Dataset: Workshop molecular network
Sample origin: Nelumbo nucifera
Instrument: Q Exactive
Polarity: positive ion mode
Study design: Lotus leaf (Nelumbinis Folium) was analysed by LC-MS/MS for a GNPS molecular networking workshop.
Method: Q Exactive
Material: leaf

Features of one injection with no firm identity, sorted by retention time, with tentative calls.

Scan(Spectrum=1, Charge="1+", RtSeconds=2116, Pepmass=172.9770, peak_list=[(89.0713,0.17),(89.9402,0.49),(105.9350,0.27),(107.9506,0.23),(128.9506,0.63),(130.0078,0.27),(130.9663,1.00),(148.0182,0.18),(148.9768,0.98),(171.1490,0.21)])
Reads as inorganic or metal-containing ion. Confidence 0.80.

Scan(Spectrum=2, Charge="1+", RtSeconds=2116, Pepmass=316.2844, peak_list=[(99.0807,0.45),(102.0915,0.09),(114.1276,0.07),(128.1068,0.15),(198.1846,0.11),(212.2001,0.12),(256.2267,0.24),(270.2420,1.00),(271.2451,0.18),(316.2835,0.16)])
The ion is C18H38NO3+.

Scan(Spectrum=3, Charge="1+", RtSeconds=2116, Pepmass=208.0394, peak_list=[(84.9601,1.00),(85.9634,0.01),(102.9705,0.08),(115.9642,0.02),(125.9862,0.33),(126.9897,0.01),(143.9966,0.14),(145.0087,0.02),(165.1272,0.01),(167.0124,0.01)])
Reads as inorganic or metal-containing ion. Confidence 0.80.

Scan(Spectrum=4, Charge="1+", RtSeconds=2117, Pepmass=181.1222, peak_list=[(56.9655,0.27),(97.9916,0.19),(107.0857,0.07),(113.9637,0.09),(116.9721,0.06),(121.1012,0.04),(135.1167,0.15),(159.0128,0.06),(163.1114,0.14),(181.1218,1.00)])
The ion is C11H17O2+.

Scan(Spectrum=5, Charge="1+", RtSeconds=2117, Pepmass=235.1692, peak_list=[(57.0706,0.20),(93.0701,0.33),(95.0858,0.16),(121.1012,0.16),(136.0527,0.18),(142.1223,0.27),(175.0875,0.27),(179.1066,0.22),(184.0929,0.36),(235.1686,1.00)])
C15H23O2+; most likely C15H22O2 as [M+H]+. No structure assigned. Confidence 0.77.
Assigned peaks: 57.0706 = C4H9+; 93.0701 = C7H9+; 95.0858 = C7H11+; 121.1012 = C9H13+; 136.0527 = C8H8O2+•; 179.1066 = C11H15O2+ (C4H8 lost); 235.1686 = C15H23O2+ (precursor)

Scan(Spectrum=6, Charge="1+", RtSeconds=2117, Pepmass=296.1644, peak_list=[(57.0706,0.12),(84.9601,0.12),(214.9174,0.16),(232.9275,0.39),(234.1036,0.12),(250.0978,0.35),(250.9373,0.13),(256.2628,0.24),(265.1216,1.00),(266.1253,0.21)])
The ion is C19H22NO2+.

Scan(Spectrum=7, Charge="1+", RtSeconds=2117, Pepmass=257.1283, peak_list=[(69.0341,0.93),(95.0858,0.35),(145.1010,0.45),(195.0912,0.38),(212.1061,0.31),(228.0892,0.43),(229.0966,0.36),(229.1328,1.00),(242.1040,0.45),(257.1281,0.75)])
Best ion formula, uncertain: C15H17N2O2+. Confidence 0.60.
Assigned peaks: 69.0341 = C4H5O+; 95.0858 = C7H11+; 145.1010 = C11H13+; 195.0912 = C13H11N2+ (C2H6O2 lost); 228.0892 = C13H12N2O2+•; 229.0966 = C13H13N2O2+ (C2H4 lost); 229.1328 = C14H17N2O+ (CO lost); 257.1281 = C15H17N2O2+ (precursor)

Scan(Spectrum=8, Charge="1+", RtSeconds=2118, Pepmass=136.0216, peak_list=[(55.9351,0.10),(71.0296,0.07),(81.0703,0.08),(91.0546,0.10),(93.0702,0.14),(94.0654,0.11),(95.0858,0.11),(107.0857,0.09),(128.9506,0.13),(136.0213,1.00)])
Best ion formula, uncertain: C7H6NS+. This spectrum alone may not be enough to confirm it.
